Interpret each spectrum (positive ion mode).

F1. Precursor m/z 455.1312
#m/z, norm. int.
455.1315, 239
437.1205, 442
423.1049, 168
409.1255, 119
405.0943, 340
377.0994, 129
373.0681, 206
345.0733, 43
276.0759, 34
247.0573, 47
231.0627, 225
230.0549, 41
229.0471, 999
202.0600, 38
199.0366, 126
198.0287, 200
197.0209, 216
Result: Ion formula probably C22H24NaO9+. Estimated probability 0.66. Elutes at 257 s.
Peaks: 455.1315 C22H24NaO9+ precursor; 437.1205 C22H22NaO8+; 423.1049 C21H20NaO8+; 409.1255 C21H22NaO7+; 377.0994 C20H18NaO6+; 247.0573 C11H12NaO5+; 231.0627 C11H12NaO4+; 229.0471 C11H10NaO4+; 199.0366 C10H8NaO3+; 198.0287 C10H7NaO3+•; 197.0209 C10H6NaO3+

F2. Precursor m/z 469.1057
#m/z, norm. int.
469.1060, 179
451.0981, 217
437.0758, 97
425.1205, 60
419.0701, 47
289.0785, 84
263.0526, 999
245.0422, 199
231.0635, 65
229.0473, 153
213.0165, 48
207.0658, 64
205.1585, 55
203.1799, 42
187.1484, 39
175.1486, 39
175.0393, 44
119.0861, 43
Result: Tentative formulas, best first: C17H22N2NaO12+ 0.12. Elutes at 249 s.

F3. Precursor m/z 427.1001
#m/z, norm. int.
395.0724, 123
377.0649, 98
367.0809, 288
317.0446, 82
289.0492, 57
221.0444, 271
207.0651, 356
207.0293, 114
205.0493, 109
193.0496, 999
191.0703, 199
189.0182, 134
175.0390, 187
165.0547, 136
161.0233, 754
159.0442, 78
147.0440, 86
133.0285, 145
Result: Neutral losses: C2H4O2 to 367.0809. Tentative formulas, best first: C20H20NaO9+ 0.61. The first would be C20H20O9 as [M+Na]+. Under C20H20NaO9+: fragment formulas: 221.0444 C11H9O5+, 207.0651 C11H11O4+, 207.0293 C10H7O5+, 205.0493 C11H9O4+, 193.0496 C10H9O4+, 191.0703 C11H11O3+, 175.0390 C10H7O3+, 165.0547 C9H9O3+, 161.0233 C9H5O3+, 159.0442 C10H7O2+, 147.0440 C9H7O2+, 133.0285 C8H5O2+. Elutes at 266 s.

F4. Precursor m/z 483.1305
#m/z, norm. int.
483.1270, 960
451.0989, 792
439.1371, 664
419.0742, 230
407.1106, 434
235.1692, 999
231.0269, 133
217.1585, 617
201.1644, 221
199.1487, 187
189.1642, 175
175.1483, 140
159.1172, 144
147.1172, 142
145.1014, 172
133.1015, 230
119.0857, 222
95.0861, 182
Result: Low-mass fragments fit 159.1172 C12H15+, 147.1172 C11H15+, 145.1014 C11H13+, 133.1015 C10H13+, 119.0857 C9H11+, 95.0861 C7H11+. Elutes at 267 s.

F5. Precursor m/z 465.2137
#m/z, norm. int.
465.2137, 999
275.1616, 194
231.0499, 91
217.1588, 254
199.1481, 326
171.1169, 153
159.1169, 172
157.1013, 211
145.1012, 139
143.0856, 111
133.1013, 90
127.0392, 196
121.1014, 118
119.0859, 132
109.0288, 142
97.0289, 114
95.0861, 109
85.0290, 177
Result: Tentative formulas, best first: C25H29N4O5+ 0.57. The first would be C25H28N4O5 as [M+H]+. Under C25H29N4O5+: assigned ions: 217.1588 C15H21O+, 199.1481 C15H19+, 171.1169 C13H15+, 159.1169 C12H15+, 157.1013 C12H13+, 145.1012 C11H13+, 143.0856 C11H11+, 133.1013 C10H13+, 127.0392 C6H7O3+, 121.1014 C9H13+, 119.0859 C9H11+, 109.0288 C6H5O2+, 97.0289 C5H5O2+, 95.0861 C7H11+, 85.0290 C4H5O2+. Elutes at 220 s.

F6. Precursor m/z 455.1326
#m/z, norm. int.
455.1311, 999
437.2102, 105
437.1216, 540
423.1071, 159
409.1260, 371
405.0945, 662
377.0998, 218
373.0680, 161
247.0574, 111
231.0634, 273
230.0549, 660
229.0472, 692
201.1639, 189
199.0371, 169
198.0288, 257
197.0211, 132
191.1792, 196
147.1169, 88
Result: Ion formula probably C22H24NaO9+. This ion alone may not settle the call. Estimated probability 0.82. Elutes at 241 s.
Peaks: 455.1311 C22H24NaO9+ precursor; 437.1216 C22H22NaO8+; 423.1071 C21H20NaO8+; 409.1260 C21H22NaO7+; 377.0998 C20H18NaO6+; 247.0574 C11H12NaO5+; 231.0634 C11H12NaO4+; 230.0549 C11H11NaO4+•; 229.0472 C11H10NaO4+; 201.1639 C15H21+; 199.0371 C10H8NaO3+; 198.0288 C10H7NaO3+•; 197.0211 C10H6NaO3+; 147.1169 C11H15+

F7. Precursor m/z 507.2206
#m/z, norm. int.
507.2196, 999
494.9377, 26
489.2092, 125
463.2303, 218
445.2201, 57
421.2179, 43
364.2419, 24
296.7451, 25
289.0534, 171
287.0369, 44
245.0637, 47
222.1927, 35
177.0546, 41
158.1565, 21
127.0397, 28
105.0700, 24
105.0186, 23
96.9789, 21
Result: Likely formula C24H36O10 ([M+Na]+, ion C24H36NaO10+). A better scan would help confirm this. Estimated probability 0.91. Elutes at 258 s.
Peaks: 507.2196 C24H36NaO10+ precursor; 489.2092 C24H34NaO9+; 463.2303 C23H36NaO8+; 445.2201 C23H34NaO7+; 289.0534 C9H14NaO9+; 245.0637 C8H14NaO7+; 177.0546 C10H9O3+; 127.0397 C6H7O3+; 105.0700 C8H9+; 105.0186 C3H5O4+

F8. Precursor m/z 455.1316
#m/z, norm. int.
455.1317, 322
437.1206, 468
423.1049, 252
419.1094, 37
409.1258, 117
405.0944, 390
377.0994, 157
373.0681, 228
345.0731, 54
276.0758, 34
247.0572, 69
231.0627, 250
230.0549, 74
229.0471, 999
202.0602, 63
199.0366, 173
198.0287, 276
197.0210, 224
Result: Ion formula probably C22H24NaO9+. Estimated probability 0.66. Elutes at 251 s.
Peaks: 455.1317 C22H24NaO9+ precursor; 437.1206 C22H22NaO8+; 423.1049 C21H20NaO8+; 409.1258 C21H22NaO7+; 377.0994 C20H18NaO6+; 231.0627 C11H12NaO4+; 229.0471 C11H10NaO4+; 199.0366 C10H8NaO3+; 198.0287 C10H7NaO3+•; 197.0210 C10H6NaO3+

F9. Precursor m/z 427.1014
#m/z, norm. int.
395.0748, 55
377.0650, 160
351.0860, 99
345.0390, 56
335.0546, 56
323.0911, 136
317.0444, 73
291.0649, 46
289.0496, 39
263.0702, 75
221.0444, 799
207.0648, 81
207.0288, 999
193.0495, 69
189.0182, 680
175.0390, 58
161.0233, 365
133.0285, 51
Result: Tentative formulas, best first: C22H19O9+ 0.47; C16H20N4O8P+ 0.14. Elutes at 257 s.

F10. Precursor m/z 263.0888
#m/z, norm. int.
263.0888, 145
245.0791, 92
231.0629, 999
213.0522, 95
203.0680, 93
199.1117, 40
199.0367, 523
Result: Likely formula C12H16O5 ([M+Na]+, ion C12H16NaO5+). A better scan would help confirm this. Estimated probability 0.90. Elutes at 233 s.
Peaks: 263.0888 C12H16NaO5+ precursor; 245.0791 C12H14NaO4+; 231.0629 C11H12NaO4+; 203.0680 C10H12NaO3+

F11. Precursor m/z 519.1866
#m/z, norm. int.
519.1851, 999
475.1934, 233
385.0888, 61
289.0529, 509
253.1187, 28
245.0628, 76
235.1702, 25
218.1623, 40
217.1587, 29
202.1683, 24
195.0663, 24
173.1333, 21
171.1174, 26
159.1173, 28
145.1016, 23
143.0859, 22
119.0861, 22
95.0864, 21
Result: Ion formula probably C26H31O11+. A better scan would help confirm this. Elutes at 230 s.

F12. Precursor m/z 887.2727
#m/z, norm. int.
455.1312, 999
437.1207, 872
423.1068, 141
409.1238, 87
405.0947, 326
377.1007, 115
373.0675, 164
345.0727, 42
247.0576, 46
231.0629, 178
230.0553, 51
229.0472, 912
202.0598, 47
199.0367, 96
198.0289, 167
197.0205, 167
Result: Ion formula probably C44H48NaO18+. Estimated probability 0.70. Elutes at 253 s.
Peaks: 455.1312 C22H24NaO9+; 437.1207 C22H22NaO8+; 409.1238 C30H17O2+; 405.0947 C21H18NaO7+; 377.1007 C20H18NaO6+; 247.0576 C11H12NaO5+; 231.0629 C11H12NaO4+; 229.0472 C11H10NaO4+; 199.0367 C10H8NaO3+; 198.0289 C10H7NaO3+•; 197.0205 C10H6NaO3+

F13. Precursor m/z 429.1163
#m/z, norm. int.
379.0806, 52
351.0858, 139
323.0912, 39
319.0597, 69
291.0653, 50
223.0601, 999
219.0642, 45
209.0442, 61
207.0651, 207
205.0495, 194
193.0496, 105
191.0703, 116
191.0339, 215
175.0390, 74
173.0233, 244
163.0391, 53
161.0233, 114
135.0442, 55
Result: Likely metal adduct ion. Estimated probability 0.65. Elutes at 268 s.

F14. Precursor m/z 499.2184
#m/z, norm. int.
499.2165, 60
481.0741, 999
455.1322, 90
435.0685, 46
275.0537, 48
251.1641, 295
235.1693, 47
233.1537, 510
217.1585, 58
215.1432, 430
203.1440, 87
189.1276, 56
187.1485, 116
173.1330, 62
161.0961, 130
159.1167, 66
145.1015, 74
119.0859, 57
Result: Likely formula C24H34O11 ([M+H]+, ion C24H35O11+). Estimated probability 0.90. Elutes at 237 s.
Peaks: 499.2165 C24H35O11+ precursor; 251.1641 C15H23O3+; 235.1693 C15H23O2+; 233.1537 C15H21O2+; 217.1585 C15H21O+; 215.1432 C15H19O+; 203.1440 C14H19O+; 189.1276 C13H17O+; 187.1485 C14H19+; 173.1330 C13H17+; 161.0961 C11H13O+; 159.1167 C12H15+; 145.1015 C11H13+; 119.0859 C9H11+

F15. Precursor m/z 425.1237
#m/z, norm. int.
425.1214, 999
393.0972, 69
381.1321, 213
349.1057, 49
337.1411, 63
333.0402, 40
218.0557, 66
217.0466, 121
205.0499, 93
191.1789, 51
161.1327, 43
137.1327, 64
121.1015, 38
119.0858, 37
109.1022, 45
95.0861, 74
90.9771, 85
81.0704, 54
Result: Low-mass fragments fit 161.1327 C12H17+, 137.1327 C10H17+, 121.1015 C9H13+, 119.0858 C9H11+, 95.0861 C7H11+, 81.0704 C6H9+. Elutes at 272 s.

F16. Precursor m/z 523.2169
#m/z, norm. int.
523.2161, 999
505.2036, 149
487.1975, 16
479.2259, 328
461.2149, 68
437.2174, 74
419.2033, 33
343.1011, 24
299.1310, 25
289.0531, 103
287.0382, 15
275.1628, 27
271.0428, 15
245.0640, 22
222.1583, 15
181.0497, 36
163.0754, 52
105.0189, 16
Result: Ion formula probably C24H36NaO11+. Estimated probability 0.70. Elutes at 221 s.
Peaks: 523.2161 C24H36NaO11+ precursor; 505.2036 C24H34NaO10+; 479.2259 C23H36NaO9+; 461.2149 C23H34NaO8+; 437.2174 C23H33O8+; 343.1011 C13H20NaO9+; 289.0531 C9H14NaO9+; 287.0382 C9H12NaO9+; 275.1628 C15H24NaO3+; 271.0428 C9H12NaO8+; 245.0640 C8H14NaO7+; 181.0497 C9H9O4+; 163.0754 C10H11O2+; 105.0189 C3H5O4+

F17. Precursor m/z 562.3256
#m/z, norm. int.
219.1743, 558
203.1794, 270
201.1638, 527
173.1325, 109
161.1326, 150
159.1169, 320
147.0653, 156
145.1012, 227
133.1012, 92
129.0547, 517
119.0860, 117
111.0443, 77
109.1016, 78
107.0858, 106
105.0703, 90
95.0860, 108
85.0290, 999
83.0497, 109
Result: Low-mass fragments fit 173.1325 C13H17+, 161.1326 C12H17+, 159.1169 C12H15+, 145.1012 C11H13+, 133.1012 C10H13+, 129.0547 C6H9O3+, 119.0860 C9H11+, 111.0443 C6H7O2+, 109.1016 C8H13+, 107.0858 C8H11+, 105.0703 C8H9+, 95.0860 C7H11+, 85.0290 C4H5O2+, 83.0497 C5H7O+. Elutes at 218 s.

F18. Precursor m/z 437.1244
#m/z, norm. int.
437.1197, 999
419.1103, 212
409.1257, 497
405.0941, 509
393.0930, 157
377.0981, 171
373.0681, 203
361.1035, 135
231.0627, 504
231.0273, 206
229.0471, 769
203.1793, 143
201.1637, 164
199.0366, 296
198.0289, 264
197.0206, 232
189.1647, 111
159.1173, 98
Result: Low-mass fragments fit 159.1173 C12H15+. Elutes at 256 s.

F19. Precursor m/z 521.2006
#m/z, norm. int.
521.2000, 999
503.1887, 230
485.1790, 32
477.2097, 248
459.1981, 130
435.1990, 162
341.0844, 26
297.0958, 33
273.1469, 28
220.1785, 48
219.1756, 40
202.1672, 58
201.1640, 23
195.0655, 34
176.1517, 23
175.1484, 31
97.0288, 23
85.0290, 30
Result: Ion formula probably C24H34NaO11+. Estimated probability 0.74. Elutes at 228 s.
Peaks: 521.2000 C24H34NaO11+ precursor; 503.1887 C24H32NaO10+; 477.2097 C23H34NaO9+; 435.1990 C21H32NaO8+; 341.0844 C13H18NaO9+; 297.0958 C12H18NaO7+; 273.1469 C15H22NaO3+; 219.1756 C15H23O+; 201.1640 C15H21+; 195.0655 C10H11O4+; 175.1484 C13H19+; 97.0288 C5H5O2+; 85.0290 C4H5O2+

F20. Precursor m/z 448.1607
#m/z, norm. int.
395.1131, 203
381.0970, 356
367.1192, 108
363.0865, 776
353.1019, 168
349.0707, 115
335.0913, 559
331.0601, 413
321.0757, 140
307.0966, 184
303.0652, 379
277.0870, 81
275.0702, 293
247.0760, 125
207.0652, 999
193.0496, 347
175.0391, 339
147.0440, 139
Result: Ion formula probably C22H26NO9+. This ion alone may not settle the call. Estimated probability 0.65. Elutes at 255 s.
Peaks: 395.1131 C22H19O7+; 381.0970 C21H17O7+; 367.1192 C21H19O6+; 363.0865 C21H15O6+; 353.1019 C20H17O6+; 349.0707 C20H13O6+; 335.0913 C20H15O5+; 331.0601 C20H11O5+; 321.0757 C19H13O5+; 307.0966 C19H15O4+; 303.0652 C19H11O4+; 207.0652 C11H11O4+; 193.0496 C10H9O4+; 175.0391 C10H7O3+; 147.0440 C9H7O2+

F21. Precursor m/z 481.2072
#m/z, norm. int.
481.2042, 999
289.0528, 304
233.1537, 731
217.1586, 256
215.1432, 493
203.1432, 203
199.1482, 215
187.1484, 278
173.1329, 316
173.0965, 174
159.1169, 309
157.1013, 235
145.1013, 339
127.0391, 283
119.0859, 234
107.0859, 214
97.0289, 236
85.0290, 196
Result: Neutral losses: C12H20O10 to 157.1013. Tentative formulas, best first: C24H33O10+ 0.84; C25H37O5S2+ 0.12. The first would be C24H32O10 as [M+H]+. Under C24H33O10+: main product ions: 233.1537 C15H21O2+, 217.1586 C15H21O+, 215.1432 C15H19O+, 203.1432 C14H19O+, 199.1482 C15H19+, 187.1484 C14H19+, 173.1329 C13H17+, 173.0965 C12H13O+, 159.1169 C12H15+, 157.1013 C12H13+, 145.1013 C11H13+, 127.0391 C6H7O3+, 119.0859 C9H11+, 107.0859 C8H11+, 97.0289 C5H5O2+, 85.0290 C4H5O2+. Elutes at 217 s.

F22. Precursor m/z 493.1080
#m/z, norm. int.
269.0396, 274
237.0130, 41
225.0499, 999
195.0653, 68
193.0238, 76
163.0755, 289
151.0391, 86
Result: No confident match or formula. Elutes at 222 s.

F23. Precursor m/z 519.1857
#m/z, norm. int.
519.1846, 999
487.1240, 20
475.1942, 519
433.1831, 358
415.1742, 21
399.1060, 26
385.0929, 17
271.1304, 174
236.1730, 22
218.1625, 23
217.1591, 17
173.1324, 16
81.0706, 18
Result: Likely formula C24H32O11 ([M+Na]+, ion C24H32NaO11+). A better scan would help confirm this. Estimated probability 0.83. Elutes at 238 s.
Peaks: 519.1846 C24H32NaO11+ precursor; 475.1942 C23H32NaO9+; 433.1831 C21H30NaO8+; 415.1742 C21H28NaO7+; 399.1060 C19H20NaO8+; 271.1304 C15H20NaO3+

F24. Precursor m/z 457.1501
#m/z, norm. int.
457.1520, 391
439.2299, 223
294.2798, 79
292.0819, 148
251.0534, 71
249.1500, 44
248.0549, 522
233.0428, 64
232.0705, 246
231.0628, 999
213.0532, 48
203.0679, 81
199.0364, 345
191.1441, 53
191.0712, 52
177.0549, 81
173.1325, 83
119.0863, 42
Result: Low-mass fragments fit 173.1325 C13H17+. Elutes at 230 s.

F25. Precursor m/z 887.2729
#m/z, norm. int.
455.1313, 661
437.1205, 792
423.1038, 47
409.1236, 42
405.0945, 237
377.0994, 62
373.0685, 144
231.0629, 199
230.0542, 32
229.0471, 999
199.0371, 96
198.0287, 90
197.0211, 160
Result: Ion formula probably C44H48NaO18+. Estimated probability 0.70. Elutes at 265 s.
Peaks: 455.1313 C22H24NaO9+; 437.1205 C22H22NaO8+; 409.1236 C30H17O2+; 405.0945 C21H18NaO7+; 377.0994 C20H18NaO6+; 373.0685 C20H14NaO6+; 231.0629 C11H12NaO4+; 229.0471 C11H10NaO4+; 199.0371 C10H8NaO3+; 197.0211 C10H6NaO3+

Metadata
Organism or sample type: Stachytarpheta cayennensis
Acquired on: Q Exactive
Latitude and longitude as deposited: 21.63 N, 158.04 W
Material: plant
Extract: methanol-water (4:1)
Method: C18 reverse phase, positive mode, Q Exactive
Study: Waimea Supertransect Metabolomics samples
